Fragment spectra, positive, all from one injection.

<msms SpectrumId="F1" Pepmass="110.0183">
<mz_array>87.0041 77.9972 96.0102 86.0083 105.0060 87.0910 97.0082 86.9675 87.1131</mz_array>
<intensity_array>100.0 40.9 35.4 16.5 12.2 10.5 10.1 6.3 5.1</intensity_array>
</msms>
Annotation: Probably not a sample metabolite as such: magnesium adduct ion, MgC2H7O2Na+. It comes off at 4.3 min.

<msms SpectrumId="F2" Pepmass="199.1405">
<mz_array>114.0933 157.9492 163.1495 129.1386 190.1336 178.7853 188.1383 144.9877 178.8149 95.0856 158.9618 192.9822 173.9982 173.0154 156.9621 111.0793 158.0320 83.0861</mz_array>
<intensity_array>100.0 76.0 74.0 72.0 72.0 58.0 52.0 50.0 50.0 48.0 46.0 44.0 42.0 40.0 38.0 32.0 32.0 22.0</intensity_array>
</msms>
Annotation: Fragments with one fitting formula: 129.1386 C7H17N2+. It comes off at 9.5 min.

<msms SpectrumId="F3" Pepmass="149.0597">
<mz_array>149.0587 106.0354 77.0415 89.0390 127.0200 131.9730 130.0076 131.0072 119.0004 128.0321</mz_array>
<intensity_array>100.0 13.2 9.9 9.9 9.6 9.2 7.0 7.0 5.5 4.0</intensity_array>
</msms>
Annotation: C9H9O2+; most likely C9H8O2 as [M+H]+. No structure assigned. It comes off at 4.1 min.

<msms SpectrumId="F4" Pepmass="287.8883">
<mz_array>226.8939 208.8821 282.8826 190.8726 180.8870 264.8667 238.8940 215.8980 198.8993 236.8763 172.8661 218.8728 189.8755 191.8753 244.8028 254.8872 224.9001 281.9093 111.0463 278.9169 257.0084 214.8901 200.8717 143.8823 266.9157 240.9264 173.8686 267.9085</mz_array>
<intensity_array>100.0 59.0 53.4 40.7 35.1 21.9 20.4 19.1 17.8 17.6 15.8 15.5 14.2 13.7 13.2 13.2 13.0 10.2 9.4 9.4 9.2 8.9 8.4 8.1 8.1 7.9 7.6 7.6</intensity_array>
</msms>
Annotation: Reads as inorganic or metal-containing ion. It comes off at 14.9 min.

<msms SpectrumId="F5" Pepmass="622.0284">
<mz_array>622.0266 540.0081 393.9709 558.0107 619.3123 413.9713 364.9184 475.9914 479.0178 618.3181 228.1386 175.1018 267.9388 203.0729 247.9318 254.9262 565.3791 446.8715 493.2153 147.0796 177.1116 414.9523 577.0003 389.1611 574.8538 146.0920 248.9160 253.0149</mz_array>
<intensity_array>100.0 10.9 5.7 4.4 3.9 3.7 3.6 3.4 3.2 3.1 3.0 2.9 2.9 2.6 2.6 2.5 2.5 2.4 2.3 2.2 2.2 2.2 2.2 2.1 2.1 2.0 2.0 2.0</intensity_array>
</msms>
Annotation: Mass differences fit CH2O2 + H2O to 558.0107. Fragments with one fitting formula: 146.0920 C5H12N3O2+. It comes off at 5.6 min.

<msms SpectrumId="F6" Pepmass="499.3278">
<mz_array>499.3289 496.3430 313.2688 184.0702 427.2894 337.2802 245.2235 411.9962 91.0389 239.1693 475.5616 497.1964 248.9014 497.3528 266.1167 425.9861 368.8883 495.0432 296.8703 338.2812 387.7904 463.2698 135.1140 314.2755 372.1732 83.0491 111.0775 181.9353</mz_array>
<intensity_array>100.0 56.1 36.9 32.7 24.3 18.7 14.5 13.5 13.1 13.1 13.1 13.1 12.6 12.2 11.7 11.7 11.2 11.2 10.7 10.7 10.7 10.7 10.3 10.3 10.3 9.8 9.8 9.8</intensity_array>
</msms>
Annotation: Fragments with one fitting formula: 91.0389 C3H7O3+, 83.0491 C5H7O+. It comes off at 7.4 min.

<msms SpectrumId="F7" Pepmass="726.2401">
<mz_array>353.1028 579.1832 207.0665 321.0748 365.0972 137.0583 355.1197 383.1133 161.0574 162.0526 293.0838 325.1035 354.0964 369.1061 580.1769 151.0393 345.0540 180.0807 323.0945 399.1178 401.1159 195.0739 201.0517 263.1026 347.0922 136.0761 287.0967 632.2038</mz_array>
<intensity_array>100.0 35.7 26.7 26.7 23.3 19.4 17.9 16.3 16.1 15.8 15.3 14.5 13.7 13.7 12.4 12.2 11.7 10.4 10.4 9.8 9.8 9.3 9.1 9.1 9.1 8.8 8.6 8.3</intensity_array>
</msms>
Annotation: Ion formula probably C36H40NO15+. It comes off at 3.5 min.
Peak assignments: 151.0393 = C8H7O3+; 180.0807 = C13H10N+; 207.0665 = C14H9NO+•; 287.0967 = C9H19O10+; 293.0838 = C21H11NO+•; 321.0748 = C19H13O5+; 323.0945 = C22H13NO2+•; 353.1028 = C23H15NO3+•; 354.0964 = C19H16NO6+; 355.1197 = C23H17NO3+•; 383.1133 = C24H17NO4+•; 579.1832 = C31H31O11+; 580.1769 = C27H32O14+•

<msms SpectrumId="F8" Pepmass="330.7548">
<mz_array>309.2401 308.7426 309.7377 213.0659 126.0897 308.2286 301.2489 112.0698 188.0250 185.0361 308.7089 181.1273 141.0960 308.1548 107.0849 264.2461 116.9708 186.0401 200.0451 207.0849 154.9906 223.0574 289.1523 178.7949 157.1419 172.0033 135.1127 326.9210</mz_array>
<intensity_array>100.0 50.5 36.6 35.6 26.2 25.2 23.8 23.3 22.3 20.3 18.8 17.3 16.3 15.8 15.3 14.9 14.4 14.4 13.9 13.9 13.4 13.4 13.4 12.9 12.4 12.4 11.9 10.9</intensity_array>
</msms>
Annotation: Fragments with one fitting formula: 107.0849 C8H11+. It comes off at 9.5 min.

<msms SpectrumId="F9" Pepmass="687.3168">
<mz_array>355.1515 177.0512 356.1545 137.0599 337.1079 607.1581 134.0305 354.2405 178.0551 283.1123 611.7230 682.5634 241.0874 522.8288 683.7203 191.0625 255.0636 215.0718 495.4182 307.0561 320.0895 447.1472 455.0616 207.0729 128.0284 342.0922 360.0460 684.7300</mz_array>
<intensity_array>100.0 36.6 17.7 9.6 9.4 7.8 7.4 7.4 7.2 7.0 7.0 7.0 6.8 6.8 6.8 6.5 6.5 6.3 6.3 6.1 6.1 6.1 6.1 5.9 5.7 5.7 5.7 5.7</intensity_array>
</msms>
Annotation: Ion formula probably C38H48NaO10+. This ion alone may not settle the call. It comes off at 4.5 min.
Peak assignments: 137.0599 = C8H9O2+; 177.0512 = C8H10NaO3+; 255.0636 = C15H11O4+; 307.0561 = C16H12NaO5+; 355.1515 = C19H24NaO5+

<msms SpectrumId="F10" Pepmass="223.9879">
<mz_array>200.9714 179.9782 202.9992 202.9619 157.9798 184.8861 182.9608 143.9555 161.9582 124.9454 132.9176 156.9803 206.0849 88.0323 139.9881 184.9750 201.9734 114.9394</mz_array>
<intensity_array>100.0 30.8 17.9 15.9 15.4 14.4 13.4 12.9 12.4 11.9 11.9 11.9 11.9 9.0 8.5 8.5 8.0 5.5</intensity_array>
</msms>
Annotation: Reads as inorganic or metal-containing ion. It comes off at 12.3 min.

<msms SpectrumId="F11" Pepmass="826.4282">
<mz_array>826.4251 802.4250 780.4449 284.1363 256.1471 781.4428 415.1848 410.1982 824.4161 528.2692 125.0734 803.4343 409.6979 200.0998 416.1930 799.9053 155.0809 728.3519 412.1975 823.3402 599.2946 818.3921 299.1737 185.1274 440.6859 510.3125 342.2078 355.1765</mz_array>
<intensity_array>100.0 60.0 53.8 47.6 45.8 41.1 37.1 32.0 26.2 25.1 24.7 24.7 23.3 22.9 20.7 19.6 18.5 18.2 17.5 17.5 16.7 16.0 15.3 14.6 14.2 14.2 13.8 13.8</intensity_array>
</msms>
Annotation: Fragments with one fitting formula: 155.0809 C7H11N2O2+. It comes off at 4.7 min.

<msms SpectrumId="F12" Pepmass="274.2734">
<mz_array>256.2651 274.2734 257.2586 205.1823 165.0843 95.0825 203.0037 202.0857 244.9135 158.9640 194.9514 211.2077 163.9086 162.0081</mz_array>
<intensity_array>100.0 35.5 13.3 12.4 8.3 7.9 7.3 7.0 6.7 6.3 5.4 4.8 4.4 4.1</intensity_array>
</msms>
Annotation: The ion is C16H36NO2+. This scan alone may not settle the call. It comes off at 9.2 min.

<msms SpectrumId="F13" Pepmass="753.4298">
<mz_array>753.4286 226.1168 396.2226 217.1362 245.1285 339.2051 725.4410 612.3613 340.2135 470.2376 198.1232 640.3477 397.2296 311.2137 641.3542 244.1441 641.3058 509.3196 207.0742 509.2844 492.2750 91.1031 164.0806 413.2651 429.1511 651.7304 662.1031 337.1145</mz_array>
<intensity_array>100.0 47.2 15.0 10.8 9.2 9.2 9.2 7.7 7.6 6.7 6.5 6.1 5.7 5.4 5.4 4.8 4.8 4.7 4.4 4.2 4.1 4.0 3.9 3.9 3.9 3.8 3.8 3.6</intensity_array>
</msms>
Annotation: C38H57N8O8+; most likely C38H56N8O8 as [M+H]+. No structure assigned. Class: Carboxylic acids and derivatives. This scan alone may not settle the call. It comes off at 4.5 min.
Peak assignments: 164.0806 = C8H10N3O+; 198.1232 = C9H16N3O2+; 226.1168 = C8H14N6O2+•; 244.1441 = C14H18N3O+; 245.1285 = C14H17N2O2+; 311.2137 = C9H27N8O4+; 339.2051 = C21H27N2O2+; 396.2226 = C18H30N5O5+; 429.1511 = C19H21N6O6+; 470.2376 = C24H32N5O5+; 640.3477 = C37H46N5O5+; 753.4286 = C38H57N8O8+ precursor

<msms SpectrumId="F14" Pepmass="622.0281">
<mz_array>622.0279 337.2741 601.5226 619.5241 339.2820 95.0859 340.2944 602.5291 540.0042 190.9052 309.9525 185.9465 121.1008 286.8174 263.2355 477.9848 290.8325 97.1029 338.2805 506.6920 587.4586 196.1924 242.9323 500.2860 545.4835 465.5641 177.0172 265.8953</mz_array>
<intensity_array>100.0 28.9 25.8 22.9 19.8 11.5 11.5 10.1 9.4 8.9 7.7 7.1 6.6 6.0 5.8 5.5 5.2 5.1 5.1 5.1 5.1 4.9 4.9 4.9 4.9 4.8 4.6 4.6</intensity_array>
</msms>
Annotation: Fragments with one fitting formula: 121.1008 C9H13+, 95.0859 C7H11+. It comes off at 12.7 min.

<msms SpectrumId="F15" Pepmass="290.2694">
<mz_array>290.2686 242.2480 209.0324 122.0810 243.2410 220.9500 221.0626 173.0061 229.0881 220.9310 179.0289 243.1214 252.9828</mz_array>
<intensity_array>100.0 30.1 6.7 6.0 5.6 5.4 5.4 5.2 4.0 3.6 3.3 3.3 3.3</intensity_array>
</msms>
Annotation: Fragments with one fitting formula: 122.0810 C4H12NO3+. Ranked ion formulas (unconfirmed): C16H36NO3+, score 0.16. It comes off at 5.4 min.

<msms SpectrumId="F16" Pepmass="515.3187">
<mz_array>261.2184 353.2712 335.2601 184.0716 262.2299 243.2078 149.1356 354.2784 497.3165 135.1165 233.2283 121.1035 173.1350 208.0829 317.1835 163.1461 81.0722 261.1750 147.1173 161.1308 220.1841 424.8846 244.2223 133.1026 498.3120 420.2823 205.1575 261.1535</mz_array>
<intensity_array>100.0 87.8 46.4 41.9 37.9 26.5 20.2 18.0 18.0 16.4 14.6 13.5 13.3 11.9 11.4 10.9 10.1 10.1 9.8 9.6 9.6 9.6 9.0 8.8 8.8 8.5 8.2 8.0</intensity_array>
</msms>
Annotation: Fragments with one fitting formula: 135.1165 C10H15+. It comes off at 6.9 min.

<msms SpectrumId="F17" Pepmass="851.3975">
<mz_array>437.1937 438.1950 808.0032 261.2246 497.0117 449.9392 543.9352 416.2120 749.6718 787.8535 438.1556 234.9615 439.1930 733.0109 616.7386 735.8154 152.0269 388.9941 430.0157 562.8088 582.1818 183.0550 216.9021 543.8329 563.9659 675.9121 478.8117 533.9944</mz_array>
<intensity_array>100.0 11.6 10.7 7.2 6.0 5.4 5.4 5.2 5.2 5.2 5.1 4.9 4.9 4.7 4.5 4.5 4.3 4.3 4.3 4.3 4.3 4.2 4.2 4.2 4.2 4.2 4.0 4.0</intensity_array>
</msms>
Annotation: Ion formula probably C48H60NaO12+. This scan alone may not settle the call. It comes off at 6.1 min.
Peak assignments: 439.1930 = C20H32NaO9+

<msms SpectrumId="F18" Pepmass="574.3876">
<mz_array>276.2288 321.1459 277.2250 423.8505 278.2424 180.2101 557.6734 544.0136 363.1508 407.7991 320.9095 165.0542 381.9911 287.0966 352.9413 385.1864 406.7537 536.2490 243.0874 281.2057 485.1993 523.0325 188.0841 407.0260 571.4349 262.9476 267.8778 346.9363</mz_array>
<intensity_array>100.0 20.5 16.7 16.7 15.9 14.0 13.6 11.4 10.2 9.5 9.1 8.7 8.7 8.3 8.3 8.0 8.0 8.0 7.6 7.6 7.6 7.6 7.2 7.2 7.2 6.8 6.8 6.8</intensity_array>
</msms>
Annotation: Ranked ion formulas (unconfirmed): C30H57NO7P+, score 0.12. It comes off at 8.3 min.

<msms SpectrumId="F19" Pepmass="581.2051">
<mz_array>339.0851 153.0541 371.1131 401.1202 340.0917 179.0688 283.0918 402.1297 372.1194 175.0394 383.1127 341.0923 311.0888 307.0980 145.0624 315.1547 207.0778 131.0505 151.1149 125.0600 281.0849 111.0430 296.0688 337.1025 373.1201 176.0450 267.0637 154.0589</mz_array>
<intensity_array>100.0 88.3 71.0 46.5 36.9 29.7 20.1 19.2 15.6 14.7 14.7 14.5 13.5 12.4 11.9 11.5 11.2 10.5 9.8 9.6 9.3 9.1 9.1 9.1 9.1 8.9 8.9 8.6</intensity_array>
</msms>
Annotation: Fragments with one fitting formula: 153.0541 C8H9O3+, 125.0600 C7H9O2+. It comes off at 3.7 min.

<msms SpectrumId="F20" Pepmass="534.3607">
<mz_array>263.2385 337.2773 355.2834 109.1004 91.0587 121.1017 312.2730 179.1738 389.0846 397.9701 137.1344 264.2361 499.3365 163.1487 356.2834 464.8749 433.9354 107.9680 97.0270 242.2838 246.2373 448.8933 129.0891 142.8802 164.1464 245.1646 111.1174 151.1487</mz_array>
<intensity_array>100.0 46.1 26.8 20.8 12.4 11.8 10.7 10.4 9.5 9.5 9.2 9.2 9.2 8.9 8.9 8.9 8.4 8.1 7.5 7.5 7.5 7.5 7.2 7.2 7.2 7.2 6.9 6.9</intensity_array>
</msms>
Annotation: Fragments with one fitting formula: 109.1004 C8H13+. It comes off at 7.4 min.

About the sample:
Species: Citrus sinensis
Instrument: maXis 4G
Preparation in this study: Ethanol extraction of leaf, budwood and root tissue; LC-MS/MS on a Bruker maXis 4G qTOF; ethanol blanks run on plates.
Sample metadata: strain: Ruby Red scion; setting: orchard grove; extract: ethanol; genotype: rootstock 897 (Cleo x Flying Dragon Trifoliate); disease rating: 1; material: Budwood
Data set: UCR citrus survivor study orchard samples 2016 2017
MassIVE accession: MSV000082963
